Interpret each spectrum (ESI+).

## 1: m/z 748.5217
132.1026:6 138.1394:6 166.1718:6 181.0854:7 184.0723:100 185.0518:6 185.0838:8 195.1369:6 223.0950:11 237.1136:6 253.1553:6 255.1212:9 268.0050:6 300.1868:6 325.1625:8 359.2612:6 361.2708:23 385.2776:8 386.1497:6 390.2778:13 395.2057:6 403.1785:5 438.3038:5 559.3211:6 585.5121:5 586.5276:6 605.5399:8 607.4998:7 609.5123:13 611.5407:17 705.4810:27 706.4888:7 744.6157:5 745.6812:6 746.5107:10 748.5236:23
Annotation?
Tentative composition C43H75NO7P+. This scan alone may not settle the call. It comes off at 13.1 min.
Assigned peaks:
m/z 181.0854 C10H13O3+
m/z 184.0723 C5H15NO4P+
m/z 195.1369 C12H19O2+
m/z 223.0950 C12H15O4+
m/z 253.1553 C11H26O4P+
m/z 361.2708 C23H37O3+
m/z 386.1497 C21H25NO4P+
m/z 611.5407 C41H71O3+ (loss of C2H4NO4P)
m/z 705.4810 C41H70O7P+ (loss of C2H5N)
m/z 748.5236 C43H75NO7P+ precursor

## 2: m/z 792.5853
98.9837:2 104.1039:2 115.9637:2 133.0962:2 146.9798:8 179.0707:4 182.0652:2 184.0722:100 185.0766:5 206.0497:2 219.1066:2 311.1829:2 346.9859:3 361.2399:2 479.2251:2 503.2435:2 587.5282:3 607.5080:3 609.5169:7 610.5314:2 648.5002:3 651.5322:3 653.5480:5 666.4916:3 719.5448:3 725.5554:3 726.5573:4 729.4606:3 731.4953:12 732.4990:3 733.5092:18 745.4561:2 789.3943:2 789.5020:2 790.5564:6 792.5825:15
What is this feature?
A weak lead: PC O-38:6, C46H82NO7P, [M+H]+. This scan alone may not settle the call. It comes off at 13.0 min.
Assigned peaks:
m/z 184.0722 C5H15NO4P+
m/z 792.5825 C46H83NO7P+ precursor

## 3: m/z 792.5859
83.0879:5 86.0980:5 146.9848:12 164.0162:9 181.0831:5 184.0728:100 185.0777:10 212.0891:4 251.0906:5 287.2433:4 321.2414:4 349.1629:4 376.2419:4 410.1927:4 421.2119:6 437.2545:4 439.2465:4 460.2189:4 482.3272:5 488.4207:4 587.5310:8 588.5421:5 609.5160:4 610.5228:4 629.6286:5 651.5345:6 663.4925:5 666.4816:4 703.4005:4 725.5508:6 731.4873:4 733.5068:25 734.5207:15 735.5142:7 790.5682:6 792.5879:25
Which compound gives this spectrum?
Likely the lipid PC O-38:6 (C46H82NO7P, [M+H]+). It comes off at 12.5 min.
Assigned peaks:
m/z 184.0728 C5H15NO4P+
m/z 321.2414 C20H33O3+
m/z 421.2119 C23H34O5P+
m/z 488.4207 C28H59NO3P+
m/z 651.5345 C43H71O4+ (loss of C3H12NO3P)
m/z 734.5207 C43H75O7P+•
m/z 792.5879 C46H83NO7P+ precursor

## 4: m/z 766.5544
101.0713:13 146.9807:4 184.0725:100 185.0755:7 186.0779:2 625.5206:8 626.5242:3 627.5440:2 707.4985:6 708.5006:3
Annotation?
Ion C40H81NO10P+, likely [M+H]+ of C40H80NO10P; structure open. Likely class: Glycerophospholipids. It comes off at 13.2 min.
Assigned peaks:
m/z 184.0725 C5H15NO4P+

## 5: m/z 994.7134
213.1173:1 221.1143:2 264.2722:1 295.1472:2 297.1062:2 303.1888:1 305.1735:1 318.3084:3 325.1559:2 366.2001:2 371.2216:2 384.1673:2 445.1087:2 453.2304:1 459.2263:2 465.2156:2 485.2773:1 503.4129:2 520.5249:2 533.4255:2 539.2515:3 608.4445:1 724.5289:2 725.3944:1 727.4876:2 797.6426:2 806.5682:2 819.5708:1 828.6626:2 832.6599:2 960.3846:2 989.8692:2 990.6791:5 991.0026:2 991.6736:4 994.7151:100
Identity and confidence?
Composition C54H101NNaO13+; not identified further. This ion alone may not settle the call. It comes off at 12.8 min.
Assigned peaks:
m/z 221.1143 C11H18NaO3+
m/z 295.1472 C23H19+
m/z 305.1735 C18H25O4+
m/z 371.2216 C23H31O4+
m/z 485.2773 C28H39NO6+•
m/z 503.4129 C35H53NO+•
m/z 724.5289 C39H75NNaO9+
m/z 727.4876 C39H69NO11+•
m/z 819.5708 C43H81NO13+•
m/z 832.6599 C48H91NNaO8+ (loss of C6H10O5)
m/z 994.7151 C54H101NNaO13+ precursor

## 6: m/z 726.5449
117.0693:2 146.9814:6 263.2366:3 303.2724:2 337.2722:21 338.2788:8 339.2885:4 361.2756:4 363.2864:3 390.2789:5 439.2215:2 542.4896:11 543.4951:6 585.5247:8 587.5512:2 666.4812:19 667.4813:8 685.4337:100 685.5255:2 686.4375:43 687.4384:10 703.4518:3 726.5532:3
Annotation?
Composition C41H77NO7P+; not identified further. This scan alone may not settle the call. Much of the strong signal is not assigned to this ion. It comes off at 13.2 min.

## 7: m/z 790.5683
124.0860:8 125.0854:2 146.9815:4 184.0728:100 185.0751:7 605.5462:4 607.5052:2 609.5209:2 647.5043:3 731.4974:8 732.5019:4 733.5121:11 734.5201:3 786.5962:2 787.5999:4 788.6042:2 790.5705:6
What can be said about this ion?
Tentative composition C44H82NNaO7P+. Likely class: Glycerophospholipids. It comes off at 13.2 min.
Assigned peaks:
m/z 146.9815 C2H5NaO4P+
m/z 731.4974 C41H73NaO7P+ (loss of C3H9N)
m/z 733.5121 C41H75NaO7P+ (loss of C3H7N)
m/z 790.5705 C44H82NNaO7P+ precursor

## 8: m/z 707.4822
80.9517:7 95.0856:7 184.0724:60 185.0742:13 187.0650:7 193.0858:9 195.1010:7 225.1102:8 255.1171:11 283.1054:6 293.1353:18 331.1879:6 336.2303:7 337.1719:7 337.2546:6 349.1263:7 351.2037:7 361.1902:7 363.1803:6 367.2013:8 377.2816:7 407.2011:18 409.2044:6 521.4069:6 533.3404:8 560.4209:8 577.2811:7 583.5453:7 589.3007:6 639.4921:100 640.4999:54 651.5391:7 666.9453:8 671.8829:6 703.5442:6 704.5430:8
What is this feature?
Fragments with one fitting formula: 95.0856 C7H11+. Formula: undetermined. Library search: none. It comes off at 12.9 min.

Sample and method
Organism: Homo sapiens
Acquired on: maXis
Preparation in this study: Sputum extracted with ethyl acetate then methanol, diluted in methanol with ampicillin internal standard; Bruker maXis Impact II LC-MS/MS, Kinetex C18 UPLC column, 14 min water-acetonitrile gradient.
Extract: ethyl acetate and methanol
Clinical group: cystic fibrosis
Method: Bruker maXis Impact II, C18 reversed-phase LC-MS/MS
Material: sputum
Title: Longitudinal CF Sputum Samples
Tags: Cystic Fibrosis
